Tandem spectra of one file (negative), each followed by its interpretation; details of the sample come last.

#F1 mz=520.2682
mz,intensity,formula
78.959,182,O3P-
152.996,790,C3H6O5P-
202.079,115,
433.236,729,C21H38O7P- (C3H5NO2 lost)
520.268,999,C24H43NO9P- precursor
Result: Tentatively the lipid LPS 18:2 (C24H44NO9P, [M-H]-). (p = 0.51).

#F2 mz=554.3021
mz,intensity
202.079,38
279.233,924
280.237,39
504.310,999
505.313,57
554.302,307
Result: Ion formula probably C26H50ClNO7P-.

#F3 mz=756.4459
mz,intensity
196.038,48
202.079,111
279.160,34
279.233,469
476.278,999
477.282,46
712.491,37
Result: Ranked ion formulas (unconfirmed): C39H67NO11P- (score 0.79, explains 93%). Top candidate: [M-H]- of C39H68NO11P. Under C39H67NO11P-: peaks explained: 476.278 C23H43NO7P-, 279.233 C18H31O2-, 196.038 C5H11NO5P-. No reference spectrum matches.

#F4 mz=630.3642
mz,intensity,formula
88.040,157,C3H6NO2-
182.130,96,C9H16N3O-
200.140,62,C9H18N3O2-
202.079,103,
299.173,80,C13H23N4O4-
469.339,79,C24H45N4O5-
594.388,999,C30H52N5O7- (HCl lost)
630.365,108,C30H53ClN5O7- precursor
Result: C30H53ClN5O7-; most likely C30H53N5O7 as [M+Cl]-. No structure assigned. (p = 0.87).
Structure candidates for C30H53N5O7 [M+Cl]-, most likely first: emericellamide C, CCCCCCCC1OC(=O)C(C)NC(=O)C(C)NC(=O)C(CC(C)C)NC(=O)C(C(C)C)NC(=O)CNC(=O)C1C (10%) | emericellamide D, CCCCCCC(C)C1CC(=O)NCC(=O)NC(C(C)C)C(=O)NC(CC(C)C)C(=O)NC(C)C(=O)NC(C)C(=O)O1 (6%) | none of these (84%)

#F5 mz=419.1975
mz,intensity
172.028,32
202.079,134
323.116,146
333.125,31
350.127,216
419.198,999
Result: Ranked ion formulas (unconfirmed): C25H27N2O4- (score 0.82, explains 100%). Top candidate: [M-H]- of C25H28N2O4. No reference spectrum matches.

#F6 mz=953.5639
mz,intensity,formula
196.038,41,C5H11NO5P-
279.233,436,C18H31O2-
476.279,999,C23H43NO7P-
477.282,57,
Result: Ion formula probably C46H87N2O14P2-. Class: Glycerophospholipids. (p = 0.84).

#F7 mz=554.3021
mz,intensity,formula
202.079,87,
224.069,50,
279.233,542,C18H31O2-
494.316,76,
504.309,999,
505.312,55,
554.301,226,C26H50ClNO7P- precursor
Result: Tentatively the lipid LPC 18:2 (C26H50NO7P, [M+Cl]-). (p = 0.69).

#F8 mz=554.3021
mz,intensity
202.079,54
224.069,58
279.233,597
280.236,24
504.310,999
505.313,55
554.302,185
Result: Ion formula probably C26H50ClNO7P-.

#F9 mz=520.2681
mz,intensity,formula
78.959,181,O3P-
152.996,820,C3H6O5P-
202.079,93,
433.236,749,C21H38O7P- (C3H5NO2 lost)
434.239,33,
520.268,999,C24H43NO9P- precursor
Result: Tentatively the lipid LPS 18:2 (C24H44NO9P, [M-H]-). (p = 0.51).

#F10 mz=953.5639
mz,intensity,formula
476.278,999,C23H43NO7P-
477.282,239,
478.284,40,
953.564,128,C46H87N2O14P2- precursor
Result: Ion formula probably C46H87N2O14P2-. This scan alone may not settle the call. (p = 0.82).

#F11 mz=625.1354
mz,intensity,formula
71.014,206,C3H3O2-
115.004,999,C4H3O4-
202.079,72,
254.058,585,C15H10O4-•
509.124,957,C30H21O8-
510.128,40,
625.134,33,C34H25O12- precursor
Result: Ion formula probably C34H25O12-. (p = 0.54).

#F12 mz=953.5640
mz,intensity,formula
196.038,46,C5H11NO5P-
279.233,444,C18H31O2-
280.236,20,
476.278,999,C23H43NO7P-
477.281,58,
Result: Ion formula probably C46H87N2O14P2-. (p = 0.84).

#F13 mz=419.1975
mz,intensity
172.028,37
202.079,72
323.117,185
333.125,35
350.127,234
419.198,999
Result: Ranked ion formulas (unconfirmed): C25H27N2O4- (score 0.82, explains 100%). Top candidate: [M-H]- of C25H28N2O4. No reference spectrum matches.

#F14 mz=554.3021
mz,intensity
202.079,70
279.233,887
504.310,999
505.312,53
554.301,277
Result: Ion formula probably C26H50ClNO7P-.

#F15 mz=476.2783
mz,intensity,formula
196.038,75,C5H11NO5P-
202.079,72,
279.233,780,C18H31O2-
476.278,999,C23H43NO7P- precursor
Result: Probably LPE 18:2, C23H44NO7P, as [M-H]-. (p = 0.81).

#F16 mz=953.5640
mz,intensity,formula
196.038,50,C5H11NO5P-
279.233,462,C18H31O2-
280.237,22,
476.279,999,C23H43NO7P-
477.282,59,
Result: Ion formula probably C46H87N2O14P2-. Class: Glycerophospholipids. (p = 0.84).

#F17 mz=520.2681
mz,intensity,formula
78.959,191,O3P-
152.996,907,C3H6O5P-
202.079,63,
433.236,794,C21H38O7P- (C3H5NO2 lost)
520.268,999,C24H43NO9P- precursor
Result: Tentatively the lipid LPS 18:2 (C24H44NO9P, [M-H]-). (p = 0.51).

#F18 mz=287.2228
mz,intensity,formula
183.175,37,C12H23O-
202.079,95,
211.207,33,C14H27O- (C2H4O3 lost)
241.217,93,C15H29O2- (CH2O2 lost)
287.223,999,C16H31O4- precursor
Result: The ion is C16H31O4-. (p = 1.00).

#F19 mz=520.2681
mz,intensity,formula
78.959,171,O3P-
152.996,839,C3H6O5P-
202.079,141,
433.236,728,C21H38O7P- (C3H5NO2 lost)
520.268,999,C24H43NO9P- precursor
Result: Tentatively the lipid LPS 18:2 (C24H44NO9P, [M-H]-). (p = 0.51).
